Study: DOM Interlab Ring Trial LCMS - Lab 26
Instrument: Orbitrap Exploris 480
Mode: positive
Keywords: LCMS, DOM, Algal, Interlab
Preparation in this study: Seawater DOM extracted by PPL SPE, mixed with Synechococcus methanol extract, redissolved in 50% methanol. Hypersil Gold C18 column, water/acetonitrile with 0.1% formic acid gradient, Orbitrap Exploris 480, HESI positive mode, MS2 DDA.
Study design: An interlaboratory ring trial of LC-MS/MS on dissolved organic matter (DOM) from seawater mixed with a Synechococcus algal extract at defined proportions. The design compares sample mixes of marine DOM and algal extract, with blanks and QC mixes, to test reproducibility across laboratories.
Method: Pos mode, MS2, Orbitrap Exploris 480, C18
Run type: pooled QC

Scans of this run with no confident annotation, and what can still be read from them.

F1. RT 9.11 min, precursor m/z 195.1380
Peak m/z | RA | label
45.033 | 11 | C2H5O+
69.070 | 8 | C5H9+
81.070 | 7 | C6H9+
89.060 | 34 | 
93.070 | 15 | C7H9+
95.049 | 16 | C6H7O+
95.086 | 15 | C7H11+
97.065 | 10 | C6H9O+
99.045 | 6 | C5H7O2+
107.070 | 7 | 
107.085 | 24 | C8H11+
109.065 | 11 | C7H9O+
109.101 | 18 | C8H13+
111.080 | 27 | C7H11O+
119.086 | 13 | C9H11+
121.101 | 42 | C9H13+
123.080 | 11 | 
125.096 | 7 | C8H13O+
133.086 | 11 | 
135.081 | 19 | C9H11O+
135.117 | 33 | C10H15+
137.060 | 11 | C8H9O2+
137.096 | 93 | C9H13O+
138.066 | 100 | 
149.059 | 6 | 
149.096 | 19 | C10H13O+
149.133 | 26 | C11H17+
152.083 | 13 | C9H12O2+•
153.091 | 38 | C9H13O2+
153.127 | 18 | C10H17O+
159.117 | 20 | C12H15+
163.076 | 7 | 
167.071 | 28 | 
177.091 | 22 | 
177.127 | 38 | C12H17O+
195.138 | 100 | precursor
-> Ion C12H19O2+, likely [M+H]+ of C12H18O2; structure open. Confidence 0.88.

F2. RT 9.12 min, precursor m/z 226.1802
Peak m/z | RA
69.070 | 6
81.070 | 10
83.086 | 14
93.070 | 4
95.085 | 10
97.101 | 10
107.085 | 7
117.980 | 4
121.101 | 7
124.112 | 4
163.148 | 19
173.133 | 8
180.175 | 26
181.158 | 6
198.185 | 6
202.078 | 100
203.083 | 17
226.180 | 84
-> Composition C13H24NO2+; not identified further.

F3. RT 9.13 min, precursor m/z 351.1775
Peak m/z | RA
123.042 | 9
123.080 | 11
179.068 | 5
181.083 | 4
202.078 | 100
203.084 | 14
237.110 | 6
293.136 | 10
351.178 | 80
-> Best ion formula, uncertain: C17H28NaO6+. Another ion of the same compound would help confirm this.

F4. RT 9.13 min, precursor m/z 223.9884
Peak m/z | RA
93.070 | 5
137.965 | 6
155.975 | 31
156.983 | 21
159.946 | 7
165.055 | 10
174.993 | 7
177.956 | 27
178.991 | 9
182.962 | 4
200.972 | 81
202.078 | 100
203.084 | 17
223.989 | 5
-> Reads as metal adduct ion. Confidence 0.80.

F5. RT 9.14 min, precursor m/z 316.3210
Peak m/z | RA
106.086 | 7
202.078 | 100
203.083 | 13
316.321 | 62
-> Best ion formula, uncertain: C19H42NO2+. A better scan would help confirm this. Much of the strong signal is not assigned to this ion.

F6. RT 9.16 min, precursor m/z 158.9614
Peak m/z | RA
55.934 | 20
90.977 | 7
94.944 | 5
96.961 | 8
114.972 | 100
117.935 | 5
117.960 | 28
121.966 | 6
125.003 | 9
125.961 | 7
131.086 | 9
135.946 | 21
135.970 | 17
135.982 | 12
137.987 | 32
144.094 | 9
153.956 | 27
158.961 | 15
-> Reads as inorganic or metal-containing ion. Confidence 0.80.

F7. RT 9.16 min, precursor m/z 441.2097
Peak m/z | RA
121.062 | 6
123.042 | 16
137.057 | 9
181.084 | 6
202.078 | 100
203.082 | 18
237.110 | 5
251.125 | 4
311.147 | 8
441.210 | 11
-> Formula candidates: C20H34NaO9+ (79% of fragment height). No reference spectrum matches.

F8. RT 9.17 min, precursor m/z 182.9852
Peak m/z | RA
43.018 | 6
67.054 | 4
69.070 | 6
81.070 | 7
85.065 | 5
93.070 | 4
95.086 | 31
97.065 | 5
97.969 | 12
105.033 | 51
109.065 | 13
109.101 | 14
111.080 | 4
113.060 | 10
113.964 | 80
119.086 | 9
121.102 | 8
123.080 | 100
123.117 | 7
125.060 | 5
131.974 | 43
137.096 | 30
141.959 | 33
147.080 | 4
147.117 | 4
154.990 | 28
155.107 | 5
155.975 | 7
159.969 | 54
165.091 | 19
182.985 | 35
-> Reads as iron adduct ion (FeC5H7N2O2+). A better scan would help confirm this. Confidence 0.69.

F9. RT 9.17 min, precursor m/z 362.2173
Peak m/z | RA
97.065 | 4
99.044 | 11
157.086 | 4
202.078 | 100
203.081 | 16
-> Best ion formula, uncertain: C17H32NO7+. Another ion of the same compound would help confirm this. Much of the strong signal is not assigned to this ion.

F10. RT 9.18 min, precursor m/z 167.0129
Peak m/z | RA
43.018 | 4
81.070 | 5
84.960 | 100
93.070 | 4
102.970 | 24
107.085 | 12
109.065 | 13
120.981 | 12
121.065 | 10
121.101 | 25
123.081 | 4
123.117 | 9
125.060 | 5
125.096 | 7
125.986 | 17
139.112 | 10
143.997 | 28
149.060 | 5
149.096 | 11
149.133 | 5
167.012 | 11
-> Reads as inorganic or metal-containing ion. A better scan would help confirm this. Confidence 0.78.

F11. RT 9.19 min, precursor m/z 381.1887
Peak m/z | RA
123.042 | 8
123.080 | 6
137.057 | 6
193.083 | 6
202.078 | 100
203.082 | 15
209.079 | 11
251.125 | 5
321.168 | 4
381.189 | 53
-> Ion C18H30NaO7+, likely [M+Na]+ of C18H30O7; structure open.

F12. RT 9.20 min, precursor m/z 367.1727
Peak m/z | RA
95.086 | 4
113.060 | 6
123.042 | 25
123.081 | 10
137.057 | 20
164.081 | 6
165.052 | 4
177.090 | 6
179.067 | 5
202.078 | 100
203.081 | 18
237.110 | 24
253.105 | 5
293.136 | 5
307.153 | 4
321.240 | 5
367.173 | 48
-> Best ion formula, uncertain: C17H28NaO7+. A better scan would help confirm this.

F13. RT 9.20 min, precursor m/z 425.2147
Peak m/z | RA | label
95.086 | 4 | C7H11+
123.042 | 19 | C5H8NaO2+
123.081 | 7 | 
137.058 | 7 | C6H10NaO2+
177.089 | 6 | C9H14NaO2+
181.083 | 5 | C8H14NaO3+
202.078 | 100 | 
203.082 | 16 | 
237.110 | 12 | C11H18NaO4+
295.152 | 10 | C14H24NaO5+
425.215 | 44 | precursor
-> Best ion formula, uncertain: C20H34NaO8+. This spectrum alone may not be enough to confirm it. Confidence 0.67.

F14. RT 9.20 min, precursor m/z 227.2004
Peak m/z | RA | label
57.033 | 8 | C3H5O+
57.070 | 8 | C4H9+
69.070 | 26 | C5H9+
81.070 | 14 | C6H9+
83.086 | 17 | C6H11+
85.065 | 16 | C5H9O+
90.977 | 8 | 
95.086 | 31 | C7H11+
97.101 | 12 | C7H13+
99.080 | 9 | C6H11O+
107.086 | 15 | C8H11+
109.065 | 12 | C7H9O+
109.101 | 36 | C8H13+
111.117 | 9 | C8H15+
113.060 | 10 | C6H9O2+
121.101 | 39 | C9H13+
123.080 | 41 | 
123.117 | 43 | C9H15+
127.112 | 8 | C8H15O+
135.117 | 20 | 
139.112 | 8 | C9H15O+
149.096 | 12 | 
149.133 | 16 | C11H17+
151.148 | 50 | C11H19+
163.112 | 12 | 
167.107 | 11 | 
167.143 | 7 | C11H19O+
169.086 | 24 | 
191.107 | 11 | 
191.179 | 54 | C14H23+
202.078 | 100 | 
203.083 | 19 | 
203.897 | 14 | 
209.118 | 9 | 
209.190 | 9 | C14H25O+
227.201 | 28 | precursor
-> Ion C14H27O2+, likely [M+H]+ of C14H26O2; structure open. Confidence 0.99.

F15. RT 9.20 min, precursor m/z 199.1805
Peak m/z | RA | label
74.096 | 100 | C4H12N+
83.085 | 7 | C6H11+
93.070 | 4 | C7H9+
100.076 | 32 | C5H10NO+
106.992 | 6 | 
111.080 | 4 | C7H11O+
121.101 | 4 | C9H13+
123.080 | 10 | 
125.002 | 8 | 
139.075 | 6 | 
153.091 | 6 | 
158.003 | 10 | 
176.013 | 9 | 
181.086 | 6 | 
181.122 | 4 | 
199.180 | 89 | precursor
-> [M+H]+ of C11H22N2O; a weak lead is 3-cyclohexyl-1,1-diethylurea, CCN(CC)C(=O)NC1CCCCC1 or something close to it. Class: Organic carbonic acids and derivatives. Confidence 0.50.
Candidates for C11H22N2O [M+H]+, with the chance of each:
- 3-cyclohexyl-1,1-diethylurea, CCN(CC)C(=O)NC1CCCCC1, p=47%
- none of these, p=53%

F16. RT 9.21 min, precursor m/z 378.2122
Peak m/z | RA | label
57.033 | 7 | C3H5O+
59.049 | 4 | C3H7O+
85.065 | 7 | C5H9O+
97.065 | 13 | C6H9O+
99.044 | 10 | C5H7O2+
101.060 | 7 | C5H9O2+
113.060 | 5 | C6H9O2+
202.078 | 100 | 
203.082 | 14 | 
-> Best ion formula, uncertain: C17H32NO8+. Confidence 0.59.
Candidates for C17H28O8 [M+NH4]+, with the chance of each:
- C(OCC(COCC1CO1)(COCC1CO1)COCC1CO1)C1CO1, p=19%
- none of these, p=81%
